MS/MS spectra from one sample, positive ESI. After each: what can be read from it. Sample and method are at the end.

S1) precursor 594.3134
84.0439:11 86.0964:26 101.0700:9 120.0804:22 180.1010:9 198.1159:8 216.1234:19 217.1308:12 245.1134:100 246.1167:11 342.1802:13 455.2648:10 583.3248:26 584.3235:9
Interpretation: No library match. No formula scored well. Small ions: 120.0804 C8H10N+, 101.0700 C4H9N2O+, 86.0964 C5H12N+, 84.0439 C4H6NO+. Observed at 2.7 min.

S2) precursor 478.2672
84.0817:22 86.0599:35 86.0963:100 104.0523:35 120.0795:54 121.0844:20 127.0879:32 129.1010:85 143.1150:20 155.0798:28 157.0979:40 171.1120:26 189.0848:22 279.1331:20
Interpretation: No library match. No formula scored well. Small ions: 86.0963 C5H12N+, 86.0599 C4H8NO+, 84.0817 C5H10N+. Observed at 2.3 min.

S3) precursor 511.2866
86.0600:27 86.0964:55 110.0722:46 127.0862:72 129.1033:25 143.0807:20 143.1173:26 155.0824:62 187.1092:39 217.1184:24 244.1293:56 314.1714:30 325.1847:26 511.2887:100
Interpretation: Ion formula probably C23H39N6O7+. The call may need more than this one scan. Estimated probability 0.73. Observed at 2.2 min.
Fragment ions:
- 511.2887 = precursor
- 325.1847 = C15H25N4O4+
- 314.1714 = C14H24N3O5+
- 244.1293 = C10H18N3O4+
- 187.1092 = C11H13N3+•
- 143.1173 = C7H15N2O+
- 143.0807 = C6H11N2O2+
- 127.0862 = C6H11N2O+
- 86.0964 = C5H12N+
- 86.0600 = C4H8NO+

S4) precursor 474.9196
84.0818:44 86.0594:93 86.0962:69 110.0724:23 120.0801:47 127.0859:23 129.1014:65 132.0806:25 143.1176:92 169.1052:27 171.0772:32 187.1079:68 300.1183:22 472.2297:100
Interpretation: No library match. No formula scored well. Small ions: 132.0806 C9H10N+, 120.0801 C8H10N+, 86.0962 C5H12N+, 86.0594 C4H8NO+, 84.0818 C5H10N+. Observed at 2.2 min.

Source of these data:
Species named by the depositors: Homo sapiens
Instrument: maXis
Study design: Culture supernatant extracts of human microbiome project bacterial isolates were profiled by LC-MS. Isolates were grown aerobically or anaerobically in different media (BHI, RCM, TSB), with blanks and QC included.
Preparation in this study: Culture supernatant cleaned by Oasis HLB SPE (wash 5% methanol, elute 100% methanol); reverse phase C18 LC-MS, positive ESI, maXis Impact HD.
Setting: anaerobic
Material: culture supernatant
Strain: Porphyromonas sp. KLE1280
Extract: SPE, 100% methanol elution
Method: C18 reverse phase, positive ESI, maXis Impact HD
Medium: reinforced clostridial medium
Project: HMP cultures full set
Tags: bacteria, cultures, gut
